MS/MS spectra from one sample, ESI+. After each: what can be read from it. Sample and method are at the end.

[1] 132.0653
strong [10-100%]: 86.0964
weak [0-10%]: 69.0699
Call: The ion is C5H10NO3+. This scan alone may not settle the call. Much of the strong signal is not assigned to this ion. The spectrum may be mixed. Observed at 10.3 min. Collision energy 40.

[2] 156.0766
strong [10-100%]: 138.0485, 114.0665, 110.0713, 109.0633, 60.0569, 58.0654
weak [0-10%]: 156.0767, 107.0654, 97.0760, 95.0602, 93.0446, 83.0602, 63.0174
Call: [M+H]+ of C6H9N3O2, probably histidine, NC(Cc1c[nH]cn1)C(=O)O. Class: Carboxylic acids and derivatives. The spectrum may be mixed. Observed at 10.3 min. Collision energy 40.
Ranked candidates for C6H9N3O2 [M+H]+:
  histidine, NC(Cc1c[nH]cn1)C(=O)O: 0.82
  not listed: 0.18
Fragment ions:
  58.0654 = C3H8N+ (C3H2N2O2 lost)
  83.0602 = C4H7N2+ (C2H3NO2 lost)
  93.0446 = C5H5N2+ (CH5NO2 lost)
  95.0602 = C5H7N2+ (CH3NO2 lost)
  97.0760 = C5H9N2+ (CHNO2 lost)
  109.0633 = C5H7N3+•
  110.0713 = C5H8N3+ histidine immonium
  114.0665 = C4H8N3O+ (C2H2O lost)
  156.0767 = C6H10N3O2+ precursor

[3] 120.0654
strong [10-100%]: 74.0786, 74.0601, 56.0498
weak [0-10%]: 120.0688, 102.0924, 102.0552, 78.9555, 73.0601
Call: The ion is C4H10NO3+. Much of the strong signal is not assigned to this ion. The spectrum may be mixed. Observed at 10.3 min. Collision energy 40.

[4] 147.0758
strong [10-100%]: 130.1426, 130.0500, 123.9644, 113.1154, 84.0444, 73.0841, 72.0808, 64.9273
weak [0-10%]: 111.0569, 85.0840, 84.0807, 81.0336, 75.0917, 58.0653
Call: The ion is C5H11N2O3+. Much of the strong signal is not assigned to this ion. The spectrum may be mixed. Observed at 10.4 min. Collision energy 40.

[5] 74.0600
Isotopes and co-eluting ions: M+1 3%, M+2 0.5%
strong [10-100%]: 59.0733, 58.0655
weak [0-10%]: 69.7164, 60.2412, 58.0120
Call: The ion is C3H8NO+. Observed at 10.4 min. Collision energy 40.

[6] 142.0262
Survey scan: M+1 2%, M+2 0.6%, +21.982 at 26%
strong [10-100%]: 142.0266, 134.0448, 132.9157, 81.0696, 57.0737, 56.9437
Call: Best ion formula, uncertain: C2H9NO4P+. Much of the strong signal is not assigned to this ion. Observed at 10.6 min. Collision energy 40.

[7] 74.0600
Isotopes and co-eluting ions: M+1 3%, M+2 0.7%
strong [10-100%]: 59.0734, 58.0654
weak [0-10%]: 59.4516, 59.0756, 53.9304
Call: The ion is C3H8NO+. Observed at 10.6 min. Collision energy 40.

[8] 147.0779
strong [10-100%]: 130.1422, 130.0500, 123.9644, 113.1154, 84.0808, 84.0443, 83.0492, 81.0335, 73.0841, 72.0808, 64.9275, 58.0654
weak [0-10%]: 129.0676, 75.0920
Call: Fragments with one fitting formula: 130.0500 C5H8NO3+, 84.0808 C5H10N+, 84.0443 C4H6NO+, 83.0492 C5H7O+, 81.0335 C5H5O+, 75.0920 C3H11N2+, 72.0808 C4H10N+, 58.0654 C3H8N+. The spectrum may be mixed. Observed at 10.7 min. Collision energy 40.

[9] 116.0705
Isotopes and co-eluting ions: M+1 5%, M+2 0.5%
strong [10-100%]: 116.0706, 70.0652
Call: [M+H]+ of C5H9NO2; probably Proline, O=C(O)C1CCCN1 or a near isomer. Class: Carboxylic acids and derivatives. Observed at 10.8 min. Collision energy 40.
Ranked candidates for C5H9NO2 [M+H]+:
  Proline, O=C(O)C1CCCN1: 0.49
  not listed: 0.51
Fragment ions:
  70.0652 = C4H8N+ (CH2O2 lost)
  116.0706 = C5H10NO2+ precursor

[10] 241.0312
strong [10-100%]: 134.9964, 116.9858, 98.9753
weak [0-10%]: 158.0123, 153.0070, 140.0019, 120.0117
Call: The ion is C6H13N2O4S2+. This scan alone may not settle the call. Much of the strong signal is not assigned to this ion. The spectrum may be mixed. Observed at 10.8 min. Collision energy 40.

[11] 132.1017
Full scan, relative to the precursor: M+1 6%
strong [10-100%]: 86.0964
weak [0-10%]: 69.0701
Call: [M+H]+ of C6H13NO2; a weak lead is Isoleucine, CCC(C)C(N)C(=O)O or something close to it. Class: Carboxylic acids and derivatives. Observed at 10.8 min. Collision energy 40.
Ranked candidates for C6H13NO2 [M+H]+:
  Isoleucine, CCC(C)C(N)C(=O)O: 0.26
  Leucine, CC(C)CC(N)C(=O)O: 0.09
  Norleucine, CCCCC(N)C(=O)O: 0.03
  not listed: 0.62
Fragment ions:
  69.0701 = C5H9+ (CH5NO2 lost)
  86.0964 = C5H12N+ (CH2O2 lost)

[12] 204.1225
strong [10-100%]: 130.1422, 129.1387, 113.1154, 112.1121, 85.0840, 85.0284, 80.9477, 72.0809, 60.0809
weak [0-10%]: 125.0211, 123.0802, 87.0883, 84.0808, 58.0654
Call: The ion is C9H18NO4+. Much of the strong signal is not assigned to this ion. The spectrum may be mixed. Observed at 10.8 min. Collision energy 40.

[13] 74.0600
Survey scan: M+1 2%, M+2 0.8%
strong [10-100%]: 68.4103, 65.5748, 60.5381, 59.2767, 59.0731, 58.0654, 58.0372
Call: The ion is C3H8NO+. Much of the strong signal is not assigned to this ion. Observed at 10.8 min. Collision energy 40.

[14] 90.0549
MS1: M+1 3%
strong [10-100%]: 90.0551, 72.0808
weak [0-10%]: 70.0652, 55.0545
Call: The ion is C3H8NO2+. Much of the strong signal is not assigned to this ion. Observed at 10.9 min. Collision energy 40.

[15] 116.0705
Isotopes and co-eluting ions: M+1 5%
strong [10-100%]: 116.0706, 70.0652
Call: C5H9NO2, seen as [M+H]+; assigned to Proline, O=C(O)C1CCCN1. Class: Carboxylic acids and derivatives. This scan alone may not settle the call. Observed at 11.0 min. Collision energy 40.
Ranked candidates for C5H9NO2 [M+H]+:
  Proline, O=C(O)C1CCCN1: 0.90
  not listed: 0.10
Fragment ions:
  70.0652 = C4H8N+ pyrrolinium (proline/pyrrolidine immonium)
  116.0706 = C5H10NO2+ precursor

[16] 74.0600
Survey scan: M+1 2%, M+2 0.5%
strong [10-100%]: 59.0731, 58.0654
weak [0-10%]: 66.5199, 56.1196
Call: The ion is C3H8NO+. Observed at 11.0 min. Collision energy 40.

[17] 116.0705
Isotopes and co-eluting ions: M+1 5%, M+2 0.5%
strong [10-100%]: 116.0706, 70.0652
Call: [M+H]+ of C5H9NO2; probably Proline, O=C(O)C1CCCN1 or a near isomer. Class: Carboxylic acids and derivatives. Observed at 11.2 min. Collision energy 40.
Ranked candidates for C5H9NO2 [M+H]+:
  Proline, O=C(O)C1CCCN1: 0.49
  not listed: 0.51
Fragment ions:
  70.0652 = C4H8N+ (CH2O2 lost)
  116.0706 = C5H10NO2+ precursor

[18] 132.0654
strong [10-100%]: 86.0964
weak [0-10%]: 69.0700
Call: The ion is C5H10NO3+. This scan alone may not settle the call. Much of the strong signal is not assigned to this ion. The spectrum may be mixed. Observed at 11.2 min. Collision energy 40.

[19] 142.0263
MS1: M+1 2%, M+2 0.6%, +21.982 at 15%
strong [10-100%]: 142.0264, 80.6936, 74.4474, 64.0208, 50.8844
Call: Best ion formula, uncertain: C2H9NO4P+. This scan alone may not settle the call. Much of the strong signal is not assigned to this ion. Observed at 11.2 min. Collision energy 40.

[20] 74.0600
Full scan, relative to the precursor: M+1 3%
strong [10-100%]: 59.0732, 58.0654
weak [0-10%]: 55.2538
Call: The ion is C3H8NO+. Observed at 11.2 min. Collision energy 40.

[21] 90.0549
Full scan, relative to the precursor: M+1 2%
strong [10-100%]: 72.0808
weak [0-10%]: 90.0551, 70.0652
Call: The ion is C3H8NO2+. Much of the strong signal is not assigned to this ion. Observed at 11.3 min. Collision energy 40.

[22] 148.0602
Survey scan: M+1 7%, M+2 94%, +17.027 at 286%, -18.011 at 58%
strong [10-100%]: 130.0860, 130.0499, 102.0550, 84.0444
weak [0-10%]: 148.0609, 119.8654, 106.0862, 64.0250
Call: [M+H]+ of C5H9NO4; probably glutamic acid, NC(CCC(=O)O)C(=O)O or a near isomer. Class: Carboxylic acids and derivatives. Observed at 11.3 min. Collision energy 40.
Ranked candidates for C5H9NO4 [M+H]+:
  glutamic acid, NC(CCC(=O)O)C(=O)O: 0.46
  not listed: 0.54
Fragment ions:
  84.0444 = C4H6NO+ (CH2O2 + H2O lost)
  102.0550 = C4H8NO2+ (CH2O2 lost)
  130.0499 = C5H8NO3+ (H2O lost)
  148.0609 = C5H10NO4+ precursor

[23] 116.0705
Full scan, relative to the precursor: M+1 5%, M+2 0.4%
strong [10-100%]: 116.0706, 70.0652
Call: [M+H]+ of C5H9NO2; probably Proline, O=C(O)C1CCCN1 or a near isomer. Class: Carboxylic acids and derivatives. Observed at 11.4 min. Collision energy 40.
Ranked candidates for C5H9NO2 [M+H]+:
  Proline, O=C(O)C1CCCN1: 0.49
  not listed: 0.51
Fragment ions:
  70.0652 = C4H8N+ (CH2O2 lost)
  116.0706 = C5H10NO2+ precursor

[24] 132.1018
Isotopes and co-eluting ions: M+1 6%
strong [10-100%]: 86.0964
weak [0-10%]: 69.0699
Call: [M+H]+ of C6H13NO2; a weak lead is Isoleucine, CCC(C)C(N)C(=O)O or something close to it. Class: Carboxylic acids and derivatives. Observed at 11.4 min. Collision energy 40.
Ranked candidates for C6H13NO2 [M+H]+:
  Isoleucine, CCC(C)C(N)C(=O)O: 0.26
  Leucine, CC(C)CC(N)C(=O)O: 0.09
  Norleucine, CCCCC(N)C(=O)O: 0.03
  not listed: 0.62
Fragment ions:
  69.0699 = C5H9+ (CH5NO2 lost)
  86.0964 = C5H12N+ (CH2O2 lost)

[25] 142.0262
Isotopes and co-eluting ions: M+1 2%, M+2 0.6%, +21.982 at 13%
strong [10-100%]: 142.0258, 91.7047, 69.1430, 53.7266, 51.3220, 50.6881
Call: Best ion formula, uncertain: C2H9NO4P+. This scan alone may not settle the call. Much of the strong signal is not assigned to this ion. Observed at 11.4 min. Collision energy 40.

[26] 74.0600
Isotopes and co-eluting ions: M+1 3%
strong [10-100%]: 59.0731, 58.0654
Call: The ion is C3H8NO+. Observed at 11.4 min. Collision energy 40.

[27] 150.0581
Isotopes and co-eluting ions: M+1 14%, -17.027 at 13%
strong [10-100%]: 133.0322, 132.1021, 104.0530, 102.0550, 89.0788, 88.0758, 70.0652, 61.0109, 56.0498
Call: [M+H]+ of C5H11NO2S, probably Methionine, CSCCC(N)C(=O)O. Class: Carboxylic acids and derivatives. Observed at 11.5 min. Collision energy 40.
Ranked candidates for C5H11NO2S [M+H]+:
  Methionine, CSCCC(N)C(=O)O: 0.74
  not listed: 0.26
Fragment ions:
  56.0498 = C3H6N+ (C2H6O2S lost)
  61.0109 = C2H5S+ (C3H7NO2 lost)
  70.0652 = C4H8N+ (CH4O2S lost)
  88.0758 = C4H10NO+ (CH2OS lost)
  102.0550 = C4H8NO2+ (CH4S lost)
  104.0530 = C4H10NS+ (CH2O2 lost)
  133.0322 = C5H9O2S+ (NH3 lost)

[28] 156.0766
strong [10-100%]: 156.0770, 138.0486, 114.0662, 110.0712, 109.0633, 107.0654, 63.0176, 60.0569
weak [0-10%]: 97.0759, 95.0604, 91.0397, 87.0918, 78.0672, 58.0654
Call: [M+H]+ of C6H9N3O2, probably histidine, NC(Cc1c[nH]cn1)C(=O)O. Class: Carboxylic acids and derivatives. The spectrum may be mixed. Observed at 11.5 min. Collision energy 40.
Ranked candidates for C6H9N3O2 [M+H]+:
  histidine, NC(Cc1c[nH]cn1)C(=O)O: 0.83
  not listed: 0.17
Fragment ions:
  58.0654 = C3H8N+ (C3H2N2O2 lost)
  95.0604 = C5H7N2+ (CH3NO2 lost)
  97.0759 = C5H9N2+ (CHNO2 lost)
  109.0633 = C5H7N3+•
  110.0712 = C5H8N3+ histidine immonium
  114.0662 = C4H8N3O+ (C2H2O lost)
  156.0770 = C6H10N3O2+ precursor

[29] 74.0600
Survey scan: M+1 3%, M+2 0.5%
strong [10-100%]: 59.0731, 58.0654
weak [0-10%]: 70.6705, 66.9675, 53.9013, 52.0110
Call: The ion is C3H8NO+. This scan alone may not settle the call. Observed at 11.7 min. Collision energy 40.

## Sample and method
Sample origin: Mus musculus
Instrument: Thermo Q Exactive Orbitrap
Time: 2 hours after treatment
Dose: 100 mg/kg
Treatment: arginase inhibitor CB-1158
Material: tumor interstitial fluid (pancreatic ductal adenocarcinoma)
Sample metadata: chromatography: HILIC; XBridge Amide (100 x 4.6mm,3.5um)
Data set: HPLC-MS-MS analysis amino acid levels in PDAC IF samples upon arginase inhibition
